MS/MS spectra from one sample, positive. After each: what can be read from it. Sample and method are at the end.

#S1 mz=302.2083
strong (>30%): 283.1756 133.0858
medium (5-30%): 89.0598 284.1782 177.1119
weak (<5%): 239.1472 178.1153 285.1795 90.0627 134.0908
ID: Fragments with one fitting formula: 133.0858 C6H13O3+, 89.0598 C4H9O2+. Possible markers: 133.0858 (polyethylene glycol unit), 89.0598 (polyethylene glycol unit). Formula: undetermined. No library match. Elutes at 131 s.

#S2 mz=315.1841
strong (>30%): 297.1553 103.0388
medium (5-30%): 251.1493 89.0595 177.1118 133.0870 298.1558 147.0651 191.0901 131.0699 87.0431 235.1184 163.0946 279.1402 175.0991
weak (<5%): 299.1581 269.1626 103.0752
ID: Likely magnesium adduct ion: MgC15H31O3S+. (p = 0.50). Elutes at 131 s.

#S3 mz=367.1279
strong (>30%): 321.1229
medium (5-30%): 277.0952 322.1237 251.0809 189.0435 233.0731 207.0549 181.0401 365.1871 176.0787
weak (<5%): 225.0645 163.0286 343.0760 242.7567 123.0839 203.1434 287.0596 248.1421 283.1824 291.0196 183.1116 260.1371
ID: Ion C20H19N2O5+, likely [M+H]+ of C20H18N2O5; structure open. A better scan would help confirm this. (p = 0.72). Elutes at 131 s.
Assigned peaks: m/z 321.1229 C19H17N2O3+ loss of CH2O2; m/z 277.0952 C14H15NO5+•; m/z 251.0809 C15H11N2O2+; m/z 207.0549 C13H7N2O+

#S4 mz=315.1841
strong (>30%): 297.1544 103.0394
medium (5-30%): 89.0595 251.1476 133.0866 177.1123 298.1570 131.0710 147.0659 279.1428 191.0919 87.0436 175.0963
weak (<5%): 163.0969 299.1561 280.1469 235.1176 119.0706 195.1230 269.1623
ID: Likely magnesium adduct ion: MgC15H31O3S+. (p = 0.50). Elutes at 132 s.

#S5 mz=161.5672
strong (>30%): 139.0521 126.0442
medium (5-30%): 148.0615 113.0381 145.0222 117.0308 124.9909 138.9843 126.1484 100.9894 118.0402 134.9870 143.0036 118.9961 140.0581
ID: Formula: undetermined. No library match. Elutes at 132 s.

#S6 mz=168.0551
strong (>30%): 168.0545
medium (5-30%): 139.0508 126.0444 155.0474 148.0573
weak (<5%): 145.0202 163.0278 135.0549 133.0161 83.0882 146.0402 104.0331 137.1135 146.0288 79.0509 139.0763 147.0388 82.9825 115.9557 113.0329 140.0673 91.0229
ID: Losses from the precursor: C2H2O to 126.0444. Fragments with one fitting formula: 139.0508 C6H7N2O2+. Formula: undetermined. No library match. Elutes at 133 s.

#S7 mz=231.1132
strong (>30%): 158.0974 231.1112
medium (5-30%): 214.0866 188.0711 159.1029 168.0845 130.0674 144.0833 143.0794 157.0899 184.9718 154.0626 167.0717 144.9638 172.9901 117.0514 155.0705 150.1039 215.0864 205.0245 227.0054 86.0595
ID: [M+H]+ of C13H14N2O2; best candidate, uncertain: Tetrahydroharman-3-carboxylic acid, CC1NC(C(=O)O)Cc2c1[nH]c1ccccc21. Class: Harmala alkaloids. A better scan would help confirm this. (p = 0.68). Elutes at 133 s.
Assigned peaks: m/z 231.1112 C13H15N2O2+ (precursor); m/z 214.0866 C13H12NO2+ loss of NH3; m/z 188.0711 C11H10NO2+ loss of C2H5N; m/z 158.0974 C11H12N+ loss of C2H3NO2; m/z 86.0595 C4H8NO+
Structure candidates for C13H14N2O2 [M+H]+, most likely first: Tetrahydroharman-3-carboxylic acid, CC1NC(C(=O)O)Cc2c1[nH]c1ccccc21, p=0.68; CC1c2c([nH]c3ccccc23)CNC1C(=O)O, p=0.03; not listed, p=0.29

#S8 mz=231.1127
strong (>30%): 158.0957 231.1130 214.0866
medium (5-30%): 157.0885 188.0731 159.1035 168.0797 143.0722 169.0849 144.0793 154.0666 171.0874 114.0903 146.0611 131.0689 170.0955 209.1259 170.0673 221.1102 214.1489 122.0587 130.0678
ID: [M+H]+ of C13H14N2O2, probably Tetrahydroharman-3-carboxylic acid, CC1NC(C(=O)O)Cc2c1[nH]c1ccccc21. Class: Harmala alkaloids. A better scan would help confirm this. (p = 0.77). Elutes at 134 s.
Assigned peaks: m/z 231.1130 C13H15N2O2+ (precursor); m/z 214.0866 C13H12NO2+ loss of NH3; m/z 159.1035 C11H13N+•; m/z 158.0957 C11H12N+ loss of C2H3NO2; m/z 157.0885 C11H11N+•; m/z 146.0611 C9H8NO+ loss of C4H7NO; m/z 143.0722 C10H9N+•
Structure candidates for C13H14N2O2 [M+H]+, most likely first: Tetrahydroharman-3-carboxylic acid, CC1NC(C(=O)O)Cc2c1[nH]c1ccccc21, p=0.77; not listed, p=0.23

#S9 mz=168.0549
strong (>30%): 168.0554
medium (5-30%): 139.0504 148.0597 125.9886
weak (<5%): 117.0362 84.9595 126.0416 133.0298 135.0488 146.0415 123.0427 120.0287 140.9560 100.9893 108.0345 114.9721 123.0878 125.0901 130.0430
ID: Losses from the precursor: C2H4O2 to 108.0345. Fragments with one fitting formula: 139.0504 C6H7N2O2+. Formula: undetermined. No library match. Elutes at 134 s.

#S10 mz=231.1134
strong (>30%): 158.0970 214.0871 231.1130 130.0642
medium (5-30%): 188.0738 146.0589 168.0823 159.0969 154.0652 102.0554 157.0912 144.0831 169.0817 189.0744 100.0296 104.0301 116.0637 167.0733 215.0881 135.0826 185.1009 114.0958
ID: [M+H]+ of C13H14N2O2, probably Tetrahydroharman-3-carboxylic acid, CC1NC(C(=O)O)Cc2c1[nH]c1ccccc21. Class: Harmala alkaloids. A better scan would help confirm this. (p = 0.77). Elutes at 135 s.
Assigned peaks: m/z 231.1130 C13H15N2O2+ (precursor); m/z 214.0871 C13H12NO2+ loss of NH3; m/z 158.0970 C11H12N+ loss of C2H3NO2; m/z 154.0652 C11H8N+ loss of C2H7NO2; m/z 130.0642 C9H8N+ indolylmethyl (quinolinium); m/z 102.0554 C4H8NO2+
Structure candidates for C13H14N2O2 [M+H]+, most likely first: Tetrahydroharman-3-carboxylic acid, CC1NC(C(=O)O)Cc2c1[nH]c1ccccc21, p=0.77; not listed, p=0.23

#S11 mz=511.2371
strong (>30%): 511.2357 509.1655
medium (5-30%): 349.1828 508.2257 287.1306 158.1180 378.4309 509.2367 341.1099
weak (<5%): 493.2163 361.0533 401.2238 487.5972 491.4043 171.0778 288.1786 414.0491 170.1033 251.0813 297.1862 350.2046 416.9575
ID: Best ion formula, uncertain: C20H40NaO13+. Another ion of the same compound would help confirm this. Elutes at 136 s.

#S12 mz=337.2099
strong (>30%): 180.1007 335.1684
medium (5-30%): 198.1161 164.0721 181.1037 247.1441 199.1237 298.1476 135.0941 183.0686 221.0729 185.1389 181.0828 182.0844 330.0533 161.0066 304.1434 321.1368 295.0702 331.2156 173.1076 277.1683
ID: Composition C16H30N2NaO4+; not identified further. A better scan would help confirm this. Elutes at 136 s.

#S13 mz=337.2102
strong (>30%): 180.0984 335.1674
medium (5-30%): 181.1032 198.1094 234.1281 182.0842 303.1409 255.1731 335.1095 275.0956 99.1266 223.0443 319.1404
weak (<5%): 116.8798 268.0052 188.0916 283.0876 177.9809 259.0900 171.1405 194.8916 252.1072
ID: Composition C16H30N2NaO4+; not identified further. A better scan would help confirm this. Elutes at 137 s.

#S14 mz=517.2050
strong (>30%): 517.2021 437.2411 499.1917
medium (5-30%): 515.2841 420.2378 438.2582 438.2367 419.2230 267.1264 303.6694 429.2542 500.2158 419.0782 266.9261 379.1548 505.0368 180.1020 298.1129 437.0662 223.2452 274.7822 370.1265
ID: Best ion formula, uncertain: C25H34NaO10+. Elutes at 138 s.

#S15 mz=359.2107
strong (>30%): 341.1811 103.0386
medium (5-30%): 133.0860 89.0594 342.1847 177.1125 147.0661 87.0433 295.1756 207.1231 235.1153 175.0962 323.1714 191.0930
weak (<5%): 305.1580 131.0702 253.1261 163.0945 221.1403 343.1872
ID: Likely magnesium adduct ion: MgC17H35O4S+. (p = 0.81). Elutes at 143 s.

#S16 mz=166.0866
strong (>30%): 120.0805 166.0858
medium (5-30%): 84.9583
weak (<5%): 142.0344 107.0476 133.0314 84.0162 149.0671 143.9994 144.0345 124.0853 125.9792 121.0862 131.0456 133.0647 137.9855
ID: Composition C9H12NO2+; not identified further. A better scan would help confirm this. (p = 0.97). Elutes at 146 s.
Assigned peaks: m/z 166.0858 C9H12NO2+ (precursor); m/z 120.0805 C8H10N+ loss of CH2O2
Structure candidates, most likely first: Cinnamic acid, O=C(O)C=Cc1ccccc1 as [M+NH4]+, p=0.30; Phenylalanine, NC(Cc1ccccc1)C(=O)O as [M+H]+, p=0.08; not listed, p=0.62

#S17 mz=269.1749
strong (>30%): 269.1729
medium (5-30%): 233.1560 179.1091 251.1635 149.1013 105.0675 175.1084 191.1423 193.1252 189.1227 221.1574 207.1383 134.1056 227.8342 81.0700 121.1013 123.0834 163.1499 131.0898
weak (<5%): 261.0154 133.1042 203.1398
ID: Losses from the precursor: H2O to 251.1635. Fragments with one fitting formula: 121.1013 C9H13+, 81.0700 C6H9+. Formula: undetermined. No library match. Elutes at 147 s.

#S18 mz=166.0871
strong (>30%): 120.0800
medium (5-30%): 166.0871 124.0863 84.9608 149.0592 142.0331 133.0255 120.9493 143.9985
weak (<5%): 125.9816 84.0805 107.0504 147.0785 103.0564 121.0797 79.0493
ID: Best ion formula, uncertain: C9H12NO2+. A better scan would help confirm this. (p = 0.76). Elutes at 147 s.
Assigned peaks: m/z 166.0871 C9H12NO2+ (precursor); m/z 149.0592 C9H9O2+ loss of NH3; m/z 120.0800 C8H10N+ loss of CH2O2
Structure candidates, most likely first: Cinnamic acid, O=C(O)C=Cc1ccccc1 as [M+NH4]+, p=0.24; Phenylalanine, NC(Cc1ccccc1)C(=O)O as [M+H]+, p=0.06; not listed, p=0.70

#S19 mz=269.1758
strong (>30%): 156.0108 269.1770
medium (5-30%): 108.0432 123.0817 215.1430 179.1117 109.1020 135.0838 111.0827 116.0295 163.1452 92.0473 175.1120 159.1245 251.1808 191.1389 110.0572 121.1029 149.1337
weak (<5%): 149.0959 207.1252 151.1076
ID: Composition C15H25O4+; not identified further. A better scan would help confirm this. Some main peaks are unassigned, so the spectrum may be mixed. Elutes at 148 s.

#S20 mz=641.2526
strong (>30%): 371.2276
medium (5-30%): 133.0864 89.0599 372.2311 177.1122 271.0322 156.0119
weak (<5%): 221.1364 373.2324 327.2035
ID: Fragments with one fitting formula: 133.0864 C6H13O3+, 89.0599 C4H9O2+. Possible markers: 133.0864 (polyethylene glycol unit), 89.0599 (polyethylene glycol unit). Formula: undetermined. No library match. Elutes at 150 s.

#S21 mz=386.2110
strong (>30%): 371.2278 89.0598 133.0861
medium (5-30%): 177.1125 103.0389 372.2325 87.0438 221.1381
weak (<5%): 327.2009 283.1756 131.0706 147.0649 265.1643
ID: Likely magnesium adduct ion: MgC13H34N2O9+. A better scan would help confirm this. (p = 0.73). Elutes at 150 s.

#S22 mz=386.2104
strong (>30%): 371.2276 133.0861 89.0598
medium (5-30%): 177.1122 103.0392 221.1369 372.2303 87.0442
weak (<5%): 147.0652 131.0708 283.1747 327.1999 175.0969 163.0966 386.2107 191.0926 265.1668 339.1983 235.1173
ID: Likely magnesium adduct ion: MgC13H34N2O9+. (p = 0.74). Elutes at 151 s.

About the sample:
Organism: Homo sapiens
Instrument: maXis
Preparation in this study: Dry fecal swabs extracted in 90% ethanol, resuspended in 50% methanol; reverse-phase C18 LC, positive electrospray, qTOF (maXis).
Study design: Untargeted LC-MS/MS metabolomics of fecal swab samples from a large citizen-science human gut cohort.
Clinical group: unhealthy (not otherwise specified)
Extract: 90% ethanol, resuspended in 50% methanol
Material: feces
Project: AmericanGut3K dataset
Accession: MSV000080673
